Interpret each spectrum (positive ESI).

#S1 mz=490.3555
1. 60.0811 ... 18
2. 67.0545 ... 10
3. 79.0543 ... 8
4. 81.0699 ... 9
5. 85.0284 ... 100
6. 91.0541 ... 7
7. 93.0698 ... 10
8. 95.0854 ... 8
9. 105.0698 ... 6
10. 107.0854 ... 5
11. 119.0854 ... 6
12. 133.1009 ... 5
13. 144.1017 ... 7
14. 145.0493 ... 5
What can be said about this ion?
Tentatively the lipid CAR 22:5;O (C29H47NO5, [M+H]+). Observed at 395 s.
Peaks:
145.0493: C6H9O4+
144.1017: C7H14NO2+
119.0854: C9H11+
107.0854: C8H11+
105.0698: C8H9+
95.0854: C7H11+
93.0698: C7H9+
91.0541: C7H7+
85.0284: C4H5O2+
81.0699: C6H9+
79.0543: C6H7+
67.0545: C5H7+
60.0811: C3H10N+

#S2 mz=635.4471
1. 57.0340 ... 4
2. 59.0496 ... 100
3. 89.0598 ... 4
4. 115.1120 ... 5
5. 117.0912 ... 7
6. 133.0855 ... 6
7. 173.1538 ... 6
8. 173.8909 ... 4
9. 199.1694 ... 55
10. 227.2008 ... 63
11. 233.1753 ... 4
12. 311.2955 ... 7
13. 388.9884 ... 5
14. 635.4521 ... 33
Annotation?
Low-mass fragments fit 173.1538 C10H21O2+, 117.0912 C6H13O2+, 115.1120 C7H15O+, 59.0496 C3H7O+. Ranked ion formulas (unconfirmed): C32H63N2O10+, score 0.15; C35H64NaO8+, score 0.09. Observed at 540 s.

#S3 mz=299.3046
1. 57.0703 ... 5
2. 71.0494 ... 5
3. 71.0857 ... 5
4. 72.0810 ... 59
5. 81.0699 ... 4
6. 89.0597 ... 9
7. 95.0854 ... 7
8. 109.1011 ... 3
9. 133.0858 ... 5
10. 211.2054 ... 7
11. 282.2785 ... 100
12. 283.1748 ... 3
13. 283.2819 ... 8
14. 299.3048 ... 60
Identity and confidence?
Likely formula C18H38N2O ([M+H]+, ion C18H39N2O+). Class: Fatty Acyls. Observed at 369 s.
Peaks:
299.3048: C18H39N2O+ precursor
282.2785: C18H36NO+ (NH3 lost)
211.2054: C14H27O+ (C4H12N2 lost)
95.0854: C7H11+
81.0699: C6H9+
72.0810: C4H10N+
71.0857: C5H11+
71.0494: C4H7O+
57.0703: C4H9+
Structure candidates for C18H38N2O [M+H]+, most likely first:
0.30 N-(4-aminobutyl)tetradecanamide, CCCCCCCCCCCCCC(=O)NCCCCN
0.70 none of these

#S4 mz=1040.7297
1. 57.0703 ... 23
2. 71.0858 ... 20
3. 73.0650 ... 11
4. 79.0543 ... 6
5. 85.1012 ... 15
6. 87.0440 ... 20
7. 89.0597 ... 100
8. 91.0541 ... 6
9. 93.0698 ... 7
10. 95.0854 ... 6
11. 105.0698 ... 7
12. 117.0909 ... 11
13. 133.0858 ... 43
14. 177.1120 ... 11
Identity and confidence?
Low-mass fragments fit 117.0909 C6H13O2+, 105.0698 C8H9+, 95.0854 C7H11+, 93.0698 C7H9+, 91.0541 C7H7+, 89.0597 C4H9O2+, 87.0440 C4H7O2+, 85.1012 C6H13+, 79.0543 C6H7+, 73.0650 C4H9O+, 71.0858 C5H11+, 57.0703 C4H9+. Possible markers: 89.0597 (polyethylene glycol unit). Observed at 404 s.

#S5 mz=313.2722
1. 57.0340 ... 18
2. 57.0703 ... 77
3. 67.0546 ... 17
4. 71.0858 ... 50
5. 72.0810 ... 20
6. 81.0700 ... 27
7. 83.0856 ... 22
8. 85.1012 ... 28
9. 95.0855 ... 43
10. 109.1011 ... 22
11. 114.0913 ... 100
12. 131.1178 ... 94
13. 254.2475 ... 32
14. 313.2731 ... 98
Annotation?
Best ion formula, uncertain: C19H37O3+. Observed at 342 s.
Peaks:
313.2731: C19H37O3+ precursor
109.1011: C8H13+
95.0855: C7H11+
85.1012: C6H13+
83.0856: C6H11+
81.0700: C6H9+
71.0858: C5H11+
67.0546: C5H7+
57.0703: C4H9+
57.0340: C3H5O+

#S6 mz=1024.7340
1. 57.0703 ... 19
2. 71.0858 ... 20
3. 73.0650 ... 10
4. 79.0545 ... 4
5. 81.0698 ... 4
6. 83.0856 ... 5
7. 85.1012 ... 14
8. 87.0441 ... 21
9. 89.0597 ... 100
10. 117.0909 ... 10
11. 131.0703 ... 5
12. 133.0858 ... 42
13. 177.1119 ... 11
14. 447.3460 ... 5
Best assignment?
Tentatively CCCCCCCCCCCCCCOCCOCCOCCOCCOCCOCCOCCOCCOCCOCCOCCOCCOCCOCCOCCOCCOCCOCCO or a related isomer (C50H102O19, [M+NH4]+). Observed at 443 s.
Peaks:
447.3460: C28H47O4+
177.1119: C8H17O4+
131.0703: C6H11O3+
117.0909: C6H13O2+
89.0597: C4H9O2+
87.0441: C4H7O2+
85.1012: C6H13+
83.0856: C6H11+
81.0698: C6H9+
79.0545: C6H7+
73.0650: C4H9O+
71.0858: C5H11+
57.0703: C4H9+
Structure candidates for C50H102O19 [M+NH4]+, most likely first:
0.33 CCCCCCCCCCCCCCOCCOCCOCCOCCOCCOCCOCCOCCOCCOCCOCCOCCOCCOCCOCCOCCOCCOCCO
0.67 none of these

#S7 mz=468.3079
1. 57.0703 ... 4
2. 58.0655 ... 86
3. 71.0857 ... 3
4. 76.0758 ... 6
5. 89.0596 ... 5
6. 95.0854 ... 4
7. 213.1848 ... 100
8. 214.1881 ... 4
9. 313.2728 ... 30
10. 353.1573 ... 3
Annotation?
Ion formula C22H47NO7P+; adduct and structure open. Class: Glycerophospholipids. This scan alone may not settle the call. Observed at 373 s.
Peaks:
313.2728: C19H37O3+ (C3H10NO4P lost)
213.1848: C13H25O2+
89.0596: C4H9O2+
76.0758: C3H10NO+
58.0655: C3H8N+

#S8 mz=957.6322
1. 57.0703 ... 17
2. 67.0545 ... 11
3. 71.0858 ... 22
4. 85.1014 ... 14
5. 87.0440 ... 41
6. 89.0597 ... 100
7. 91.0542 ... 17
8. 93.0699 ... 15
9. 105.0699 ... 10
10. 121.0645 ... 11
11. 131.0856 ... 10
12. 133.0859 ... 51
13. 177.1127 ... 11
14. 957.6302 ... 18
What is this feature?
Tentatively CCCCCCCCCCCC(=O)OCCOCCOCCOCCOCCOCC(=O)O or a related isomer (C24H46O9, [2M+H]+). Another ion of the same compound would help confirm this. Observed at 405 s.
Peaks:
957.6302: C48H93O18+ precursor
177.1127: C8H17O4+
131.0856: C10H11+
121.0645: C8H9O+
105.0699: C8H9+
93.0699: C7H9+
91.0542: C7H7+
89.0597: C4H9O2+
87.0440: C4H7O2+
85.1014: C6H13+
71.0858: C5H11+
67.0545: C5H7+
57.0703: C4H9+

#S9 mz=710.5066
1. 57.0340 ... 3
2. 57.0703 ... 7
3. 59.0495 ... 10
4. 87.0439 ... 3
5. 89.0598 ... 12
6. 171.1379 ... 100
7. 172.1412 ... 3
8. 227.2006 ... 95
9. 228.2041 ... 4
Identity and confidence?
Low-mass fragments fit 171.1379 C10H19O2+, 89.0598 C4H9O2+, 59.0495 C3H7O+, 57.0703 C4H9+. Observed at 508 s.

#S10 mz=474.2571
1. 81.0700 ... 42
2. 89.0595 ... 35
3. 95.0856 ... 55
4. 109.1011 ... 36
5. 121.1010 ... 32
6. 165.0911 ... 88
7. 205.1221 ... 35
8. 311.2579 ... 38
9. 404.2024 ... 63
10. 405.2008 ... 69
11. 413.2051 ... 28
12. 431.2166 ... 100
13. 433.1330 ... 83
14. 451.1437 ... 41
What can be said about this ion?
Likely formula C21H42NO7P ([M+Na]+, ion C21H42NNaO7P+). This scan alone may not settle the call. Observed at 347 s.
Peaks:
431.2166: C19H37NaO7P+ (C2H5N lost)
413.2051: C19H35NaO6P+ (C2H7NO lost)
405.2008: C17H35NaO7P+ (C4H7N lost)
311.2579: C19H35O3+ (C2H7NNaO4P lost)
205.1221: C13H17O2+
165.0911: C10H13O2+
121.1010: C9H13+
109.1011: C8H13+
95.0856: C7H11+
89.0595: C4H9O2+
81.0700: C6H9+

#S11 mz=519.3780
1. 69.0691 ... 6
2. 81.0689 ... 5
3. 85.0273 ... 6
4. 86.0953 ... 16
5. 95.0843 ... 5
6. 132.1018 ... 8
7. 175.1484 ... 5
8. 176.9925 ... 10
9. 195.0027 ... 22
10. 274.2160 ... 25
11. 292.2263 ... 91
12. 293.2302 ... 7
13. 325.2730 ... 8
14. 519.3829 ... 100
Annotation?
Low-mass fragments fit 132.1018 C6H14NO2+, 69.0691 C5H9+. Observed at 338 s.

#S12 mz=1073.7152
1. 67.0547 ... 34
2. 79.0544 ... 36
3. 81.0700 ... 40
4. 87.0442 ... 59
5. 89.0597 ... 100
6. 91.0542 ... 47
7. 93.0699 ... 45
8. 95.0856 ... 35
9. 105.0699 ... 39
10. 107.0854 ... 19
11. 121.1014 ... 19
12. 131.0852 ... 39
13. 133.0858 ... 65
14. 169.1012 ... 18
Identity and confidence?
Low-mass fragments fit 169.1012 C13H13+, 131.0852 C10H11+, 121.1014 C9H13+, 107.0854 C8H11+, 105.0699 C8H9+, 95.0856 C7H11+, 93.0699 C7H9+, 91.0542 C7H7+, 89.0597 C4H9O2+, 87.0442 C4H7O2+, 81.0700 C6H9+, 79.0544 C6H7+, 67.0547 C5H7+. Possible markers: 91.0542 (benzyl or tropylium), 89.0597 (polyethylene glycol unit). Observed at 442 s.

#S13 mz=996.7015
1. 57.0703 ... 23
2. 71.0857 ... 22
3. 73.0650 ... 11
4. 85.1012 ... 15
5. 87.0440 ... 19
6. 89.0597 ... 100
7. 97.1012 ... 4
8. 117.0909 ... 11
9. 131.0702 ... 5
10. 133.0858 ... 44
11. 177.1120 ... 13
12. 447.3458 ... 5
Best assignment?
Likely formula C48H98O19 ([M+NH4]+, ion C48H102NO19+). Observed at 405 s.
Peaks:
447.3458: C28H47O4+
177.1120: C8H17O4+
131.0702: C6H11O3+
117.0909: C6H13O2+
89.0597: C4H9O2+
87.0440: C4H7O2+
85.1012: C6H13+
73.0650: C4H9O+
71.0857: C5H11+
57.0703: C4H9+
Structure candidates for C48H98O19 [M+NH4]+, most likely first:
0.30 CCCCCCCCCCCCOCCOCCOCCOCCOCCOCCOCCOCCOCCOCCOCCOCCOCCOCCOCCOCCOCCOCCO
0.70 none of these

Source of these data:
Organism or sample type: Homo sapiens
Acquired on: Q Exactive
Study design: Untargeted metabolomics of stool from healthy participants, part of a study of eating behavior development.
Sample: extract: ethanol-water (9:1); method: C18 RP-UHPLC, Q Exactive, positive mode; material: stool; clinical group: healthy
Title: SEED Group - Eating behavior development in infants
